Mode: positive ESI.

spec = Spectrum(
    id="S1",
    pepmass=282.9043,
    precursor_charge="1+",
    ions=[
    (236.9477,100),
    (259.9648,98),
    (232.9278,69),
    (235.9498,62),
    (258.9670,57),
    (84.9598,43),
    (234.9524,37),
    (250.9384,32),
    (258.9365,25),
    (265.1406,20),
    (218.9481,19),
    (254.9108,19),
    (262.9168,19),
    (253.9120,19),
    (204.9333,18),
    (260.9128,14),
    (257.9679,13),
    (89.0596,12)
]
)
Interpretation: Likely inorganic or metal-containing ion. Retention 149 s.

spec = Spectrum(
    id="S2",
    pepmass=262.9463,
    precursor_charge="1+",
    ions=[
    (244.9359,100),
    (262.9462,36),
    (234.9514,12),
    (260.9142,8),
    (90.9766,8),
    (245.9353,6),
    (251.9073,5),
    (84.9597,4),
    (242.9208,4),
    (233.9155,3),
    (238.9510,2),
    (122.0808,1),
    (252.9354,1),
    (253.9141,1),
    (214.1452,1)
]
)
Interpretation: Likely inorganic or metal-containing ion. Retention 149 s.

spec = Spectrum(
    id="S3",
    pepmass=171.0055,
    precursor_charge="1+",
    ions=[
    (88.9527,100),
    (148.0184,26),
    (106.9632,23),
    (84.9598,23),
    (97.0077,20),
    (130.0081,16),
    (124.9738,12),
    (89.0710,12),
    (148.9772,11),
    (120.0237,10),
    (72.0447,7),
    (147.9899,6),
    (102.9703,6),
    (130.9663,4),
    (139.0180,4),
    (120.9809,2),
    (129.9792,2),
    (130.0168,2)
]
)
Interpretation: Unassigned. Retention 149 s.

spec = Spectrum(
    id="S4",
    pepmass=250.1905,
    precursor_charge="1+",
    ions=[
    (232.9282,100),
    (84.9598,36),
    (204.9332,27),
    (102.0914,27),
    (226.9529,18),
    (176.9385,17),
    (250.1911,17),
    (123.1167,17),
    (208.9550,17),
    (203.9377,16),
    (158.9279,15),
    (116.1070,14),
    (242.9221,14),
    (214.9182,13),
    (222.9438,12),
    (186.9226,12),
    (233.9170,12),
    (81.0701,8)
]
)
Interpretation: Tentative composition C14H24N3O+. This scan alone may not settle the call. Some main peaks are unassigned, so the spectrum may be mixed. Retention 149 s.

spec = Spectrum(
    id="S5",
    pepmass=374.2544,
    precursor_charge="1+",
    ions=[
    (130.1226,100,"C7H16NO+"),
    (374.2539,65,"C19H36NO6+ precursor"),
    (123.1169,40,"C9H15+"),
    (143.0941,33),
    (348.8660,16),
    (356.8943,16),
    (90.0913,13,"C4H12NO+"),
    (81.0699,12,"C6H9+"),
    (350.8697,11),
    (314.8781,11),
    (145.0492,9,"C6H9O4+"),
    (359.8756,9),
    (357.8698,9),
    (84.0808,9,"C5H10N+"),
    (160.0963,5,"C7H14NO3+"),
    (350.9286,4),
    (341.8695,4),
    (156.1022,3)
]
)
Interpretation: Tentative composition C19H36NO6+. Retention 154 s.

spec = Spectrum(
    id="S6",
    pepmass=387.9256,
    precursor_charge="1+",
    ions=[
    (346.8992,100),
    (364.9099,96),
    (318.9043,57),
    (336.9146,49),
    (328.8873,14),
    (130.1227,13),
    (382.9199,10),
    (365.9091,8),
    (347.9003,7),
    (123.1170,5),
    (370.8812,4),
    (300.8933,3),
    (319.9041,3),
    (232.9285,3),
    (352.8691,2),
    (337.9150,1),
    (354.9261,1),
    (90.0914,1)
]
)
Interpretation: Likely inorganic or metal-containing ion. Retention 159 s.

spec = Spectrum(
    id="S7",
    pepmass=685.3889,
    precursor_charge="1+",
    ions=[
    (202.1075,100,"C9H16NO4+"),
    (123.1170,20,"C9H15+"),
    (84.0810,16,"C5H10N+"),
    (284.1849,15,"C15H26NO4+"),
    (145.0493,13,"C6H9O4+"),
    (685.3846,8,"C34H57N2O12+ precursor"),
    (228.1228,4,"C11H18NO4+"),
    (485.2835,4),
    (285.1837,3),
    (178.2076,3),
    (237.7605,3),
    (572.3294,3),
    (469.2355,2),
    (166.1605,2)
]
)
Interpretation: Tentative composition C34H57N2O12+. Retention 160 s.
Chance of each structure for C34H56N2O12 [M+H]+: CC1(C)CC(OC(=O)CCC(=O)OC2CC(C)(C)N(CCOC(=O)CCC(=O)O)C(C)(C)C2)CC(C)(C)N1CCOC(=O)CCC(=O)O (in silico) 0.19 | not listed 0.81

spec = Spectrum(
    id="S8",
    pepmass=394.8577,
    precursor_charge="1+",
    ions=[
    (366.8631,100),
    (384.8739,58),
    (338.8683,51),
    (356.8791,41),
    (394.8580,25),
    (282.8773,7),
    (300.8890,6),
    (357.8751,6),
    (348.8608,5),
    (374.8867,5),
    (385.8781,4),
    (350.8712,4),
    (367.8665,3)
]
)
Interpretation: Likely inorganic or metal-containing ion. Retention 162 s.

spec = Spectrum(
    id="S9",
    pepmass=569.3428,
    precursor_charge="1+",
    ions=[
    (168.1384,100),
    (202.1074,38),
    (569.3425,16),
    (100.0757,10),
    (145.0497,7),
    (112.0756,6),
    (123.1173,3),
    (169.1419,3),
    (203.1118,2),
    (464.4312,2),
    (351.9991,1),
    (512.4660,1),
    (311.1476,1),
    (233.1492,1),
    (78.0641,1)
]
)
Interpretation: Ranked ion formulas (unconfirmed): C29H49N2O9+ (score 0.53, explains 78%). Under C29H49N2O9+: main product ions: 202.1074 C9H16NO4+, 168.1384 C10H18NO+, 145.0497 C6H9O4+, 112.0756 C6H10NO+, 100.0757 C5H10NO+. Retention 162 s.

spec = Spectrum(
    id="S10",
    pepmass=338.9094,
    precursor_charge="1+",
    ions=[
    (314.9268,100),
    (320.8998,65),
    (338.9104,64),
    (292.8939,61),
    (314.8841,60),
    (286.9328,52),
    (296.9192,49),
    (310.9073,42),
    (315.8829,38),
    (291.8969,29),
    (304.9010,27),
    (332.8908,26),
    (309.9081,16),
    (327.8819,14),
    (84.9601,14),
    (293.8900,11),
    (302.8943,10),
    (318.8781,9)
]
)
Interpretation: Likely inorganic or metal-containing ion. Retention 164 s.

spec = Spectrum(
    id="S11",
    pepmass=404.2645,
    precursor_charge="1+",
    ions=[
    (130.1228,100,"C7H16NO+"),
    (404.2648,36,"C20H38NO7+ precursor"),
    (123.1169,20,"C9H15+"),
    (90.0914,10,"C4H12NO+"),
    (81.0701,7,"C6H9+"),
    (84.0809,5,"C5H10N+"),
    (156.1386,4,"C9H18NO+"),
    (131.1264,3),
    (175.0605,3),
    (212.2012,2),
    (75.0443,2),
    (101.0235,2),
    (232.9283,1),
    (95.0856,1),
    (147.1166,1),
    (67.0546,1)
]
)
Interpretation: Tentative composition C20H38NO7+. Retention 165 s.

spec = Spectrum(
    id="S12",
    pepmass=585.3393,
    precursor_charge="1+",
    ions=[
    (216.1233,100,"C10H18NO4+"),
    (102.0916,29,"C5H12NO+"),
    (159.0651,23,"C7H11O4+"),
    (170.1176,22,"C9H16NO2+"),
    (123.1169,22,"C9H15+"),
    (585.3365,21,"C29H49N2O10+ precursor"),
    (202.1073,19,"C9H16NO4+"),
    (84.0809,14,"C5H10N+"),
    (114.0551,5,"C5H8NO2+"),
    (81.0699,4,"C6H9+"),
    (115.0385,4),
    (253.9193,4),
    (552.9408,4),
    (546.3905,3),
    (481.2945,3),
    (371.6850,3),
    (67.9941,3),
    (130.8275,3)
]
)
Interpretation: Tentative composition C29H49N2O10+. Retention 168 s.

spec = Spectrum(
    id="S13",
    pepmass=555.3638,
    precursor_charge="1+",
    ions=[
    (84.0809,100,"C5H10N+"),
    (58.0656,86,"C3H8N+"),
    (298.2014,78,"C16H28NO4+"),
    (555.3648,77,"C29H51N2O8+ precursor"),
    (140.1435,61,"C9H18N+"),
    (123.1169,55,"C9H15+"),
    (216.1232,52,"C10H18NO4+"),
    (166.1592,38,"C11H20N+"),
    (423.3221,27,"C24H43N2O4+"),
    (341.2432,22,"C18H33N2O4+"),
    (159.0657,12,"C7H11O4+"),
    (202.1082,12,"C9H16NO4+"),
    (81.0702,10,"C6H9+"),
    (110.0968,8,"C7H12N+"),
    (115.0393,7,"C5H7O3+"),
    (299.2045,4),
    (102.0915,3),
    (424.3286,3)
]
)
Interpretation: Ion C29H51N2O8+, likely [M+H]+ of C29H50N2O8; structure open. Retention 168 s.

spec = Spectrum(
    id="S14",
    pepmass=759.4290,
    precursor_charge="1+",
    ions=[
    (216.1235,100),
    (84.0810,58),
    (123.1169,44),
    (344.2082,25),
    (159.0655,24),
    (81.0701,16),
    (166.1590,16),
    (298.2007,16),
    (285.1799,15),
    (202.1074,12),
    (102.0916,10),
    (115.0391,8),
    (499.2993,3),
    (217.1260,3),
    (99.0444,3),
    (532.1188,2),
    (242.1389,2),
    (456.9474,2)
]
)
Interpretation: Fragments with one fitting formula: 166.1590 C11H20N+, 123.1169 C9H15+, 115.0391 C5H7O3+, 102.0916 C5H12NO+, 84.0810 C5H10N+, 81.0701 C6H9+. Retention 171 s.

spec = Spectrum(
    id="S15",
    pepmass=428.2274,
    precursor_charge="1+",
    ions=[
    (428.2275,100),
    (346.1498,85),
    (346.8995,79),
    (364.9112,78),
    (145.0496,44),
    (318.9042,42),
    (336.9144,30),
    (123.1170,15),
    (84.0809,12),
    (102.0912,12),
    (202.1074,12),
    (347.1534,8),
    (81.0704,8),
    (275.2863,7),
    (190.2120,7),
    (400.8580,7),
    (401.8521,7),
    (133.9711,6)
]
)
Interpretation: Fragments with one fitting formula: 123.1170 C9H15+, 84.0809 C5H10N+, 81.0704 C6H9+. Retention 173 s.

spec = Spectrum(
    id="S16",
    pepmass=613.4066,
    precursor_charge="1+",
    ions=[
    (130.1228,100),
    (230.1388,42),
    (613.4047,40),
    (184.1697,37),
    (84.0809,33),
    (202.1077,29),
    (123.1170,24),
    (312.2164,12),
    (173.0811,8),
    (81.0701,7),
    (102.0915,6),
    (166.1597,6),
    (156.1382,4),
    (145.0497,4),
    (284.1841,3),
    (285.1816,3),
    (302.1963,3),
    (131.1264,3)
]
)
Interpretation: Ranked ion formulas (unconfirmed): C32H57N2O9+ (score 0.12, explains 90%). Fragments with one fitting formula: 166.1597 C11H20N+, 130.1228 C7H16NO+, 123.1170 C9H15+, 102.0915 C5H12NO+, 84.0809 C5H10N+, 81.0701 C6H9+. Retention 173 s.

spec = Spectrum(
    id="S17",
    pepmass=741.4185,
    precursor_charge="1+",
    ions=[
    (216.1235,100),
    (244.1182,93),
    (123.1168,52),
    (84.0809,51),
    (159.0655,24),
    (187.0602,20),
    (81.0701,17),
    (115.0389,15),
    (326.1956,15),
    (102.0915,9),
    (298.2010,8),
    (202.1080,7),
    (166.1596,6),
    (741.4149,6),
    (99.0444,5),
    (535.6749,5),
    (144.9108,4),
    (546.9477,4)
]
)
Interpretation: Fragments with one fitting formula: 166.1596 C11H20N+, 123.1168 C9H15+, 115.0389 C5H7O3+, 102.0915 C5H12NO+, 84.0809 C5H10N+, 81.0701 C6H9+. Retention 173 s.

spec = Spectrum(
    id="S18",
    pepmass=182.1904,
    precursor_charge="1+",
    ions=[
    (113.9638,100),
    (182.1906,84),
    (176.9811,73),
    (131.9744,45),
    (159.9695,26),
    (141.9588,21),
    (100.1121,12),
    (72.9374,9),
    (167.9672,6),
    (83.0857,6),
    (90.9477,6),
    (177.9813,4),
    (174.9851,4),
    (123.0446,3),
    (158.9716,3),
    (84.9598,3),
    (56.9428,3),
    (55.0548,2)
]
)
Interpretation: Tentative composition C12H24N+. Some main peaks are unassigned, so the spectrum may be mixed. Retention 174 s.

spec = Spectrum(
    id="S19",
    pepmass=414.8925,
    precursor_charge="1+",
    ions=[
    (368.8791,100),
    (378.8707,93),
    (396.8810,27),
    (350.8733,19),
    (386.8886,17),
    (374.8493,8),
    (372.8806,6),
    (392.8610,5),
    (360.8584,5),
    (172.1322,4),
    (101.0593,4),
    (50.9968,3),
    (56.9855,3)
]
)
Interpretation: Likely inorganic or metal-containing ion. Retention 175 s.

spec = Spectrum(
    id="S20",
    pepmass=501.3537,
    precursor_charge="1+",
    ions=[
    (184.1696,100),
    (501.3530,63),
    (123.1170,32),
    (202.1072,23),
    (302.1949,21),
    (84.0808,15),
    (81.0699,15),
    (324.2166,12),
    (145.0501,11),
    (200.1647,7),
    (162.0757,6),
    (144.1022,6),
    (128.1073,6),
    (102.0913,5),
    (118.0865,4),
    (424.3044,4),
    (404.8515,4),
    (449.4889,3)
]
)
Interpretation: Ranked ion formulas (unconfirmed): C26H49N2O7+ (score 0.16, explains 89%). Fragments with one fitting formula: 144.1022 C7H14NO2+, 128.1073 C7H14NO+, 123.1170 C9H15+, 84.0808 C5H10N+, 81.0699 C6H9+. Retention 176 s.

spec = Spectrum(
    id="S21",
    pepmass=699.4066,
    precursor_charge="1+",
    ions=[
    (202.1074,100,"C9H16NO4+"),
    (216.1233,83,"C10H18NO4+"),
    (123.1169,44,"C9H15+"),
    (84.0809,39,"C5H10N+"),
    (284.1854,23,"C15H26NO4+"),
    (159.0653,21,"C7H11O4+"),
    (145.0496,20,"C6H9O4+"),
    (298.2006,15,"C16H28NO4+"),
    (81.0700,14,"C6H9+"),
    (102.0914,13,"C5H12NO+"),
    (699.4066,12,"C36H55N6O8+ precursor"),
    (166.1591,9,"C11H20N+"),
    (285.1811,9),
    (115.0390,6,"C5H7O3+"),
    (228.1233,6),
    (485.2858,5),
    (99.0440,4,"C5H7O2+"),
    (242.1388,4,"C12H20NO4+")
]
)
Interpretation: Tentative composition C36H55N6O8+. This ion alone may not settle the call. Retention 177 s.

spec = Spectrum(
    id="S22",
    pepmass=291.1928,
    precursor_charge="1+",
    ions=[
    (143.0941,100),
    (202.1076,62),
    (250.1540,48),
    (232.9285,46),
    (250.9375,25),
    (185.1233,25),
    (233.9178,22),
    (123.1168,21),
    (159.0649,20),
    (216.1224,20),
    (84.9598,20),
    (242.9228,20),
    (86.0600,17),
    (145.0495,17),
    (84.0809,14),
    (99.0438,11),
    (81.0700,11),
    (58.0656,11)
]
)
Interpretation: Fragments with one fitting formula: 123.1168 C9H15+, 86.0600 C4H8NO+, 84.0809 C5H10N+, 81.0700 C6H9+, 58.0656 C3H8N+. Retention 177 s.

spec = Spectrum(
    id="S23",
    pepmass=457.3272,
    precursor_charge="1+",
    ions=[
    (102.0914,100,"C5H12NO+"),
    (457.3277,38,"C24H45N2O6+ precursor"),
    (123.1170,14,"C9H15+"),
    (100.0757,6,"C5H10NO+"),
    (128.1072,5,"C7H14NO+"),
    (184.1699,4),
    (84.0810,4),
    (81.0699,4),
    (74.0603,3),
    (156.1388,3),
    (302.1963,2),
    (103.0948,2),
    (72.0811,2),
    (58.0657,1)
]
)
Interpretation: Tentative composition C24H45N2O6+. Retention 178 s.
Chance of each structure for C24H44N2O6 [M+H]+: bis[1-(2-hydroxyethyl)-2,2,6,6-tetramethylpiperidin-4-yl], CC1(C)CC(OC(=O)C(=O)OC2CC(C)(C)N(CCO)C(C)(C)C2)CC(C)(C)N1CCO 0.30 | not listed 0.70

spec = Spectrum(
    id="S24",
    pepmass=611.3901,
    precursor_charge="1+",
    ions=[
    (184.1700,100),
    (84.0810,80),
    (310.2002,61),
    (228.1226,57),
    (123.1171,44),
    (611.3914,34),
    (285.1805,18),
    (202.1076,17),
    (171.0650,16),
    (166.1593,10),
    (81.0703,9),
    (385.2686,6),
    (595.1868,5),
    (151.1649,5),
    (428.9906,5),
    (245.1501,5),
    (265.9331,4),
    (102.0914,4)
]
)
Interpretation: Ranked ion formulas (unconfirmed): C32H55N2O9+ (score 0.28, explains 89%). Fragments with one fitting formula: 166.1593 C11H20N+, 123.1171 C9H15+, 84.0810 C5H10N+, 81.0703 C6H9+. Retention 179 s.

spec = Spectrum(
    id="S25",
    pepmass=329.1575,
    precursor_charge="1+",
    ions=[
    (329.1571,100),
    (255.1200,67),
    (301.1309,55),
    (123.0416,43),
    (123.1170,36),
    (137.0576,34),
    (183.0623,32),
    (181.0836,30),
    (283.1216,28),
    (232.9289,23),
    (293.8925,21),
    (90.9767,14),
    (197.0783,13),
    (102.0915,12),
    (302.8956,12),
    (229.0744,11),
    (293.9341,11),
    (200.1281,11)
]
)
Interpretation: Fragments with one fitting formula: 123.1170 C9H15+, 102.0915 C5H12NO+. Retention 179 s.

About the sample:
Acquired on: Q Exactive
Study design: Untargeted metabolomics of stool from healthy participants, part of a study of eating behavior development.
Method: C18 RP-UHPLC, Q Exactive, positive mode
Run type: blank
Dataset: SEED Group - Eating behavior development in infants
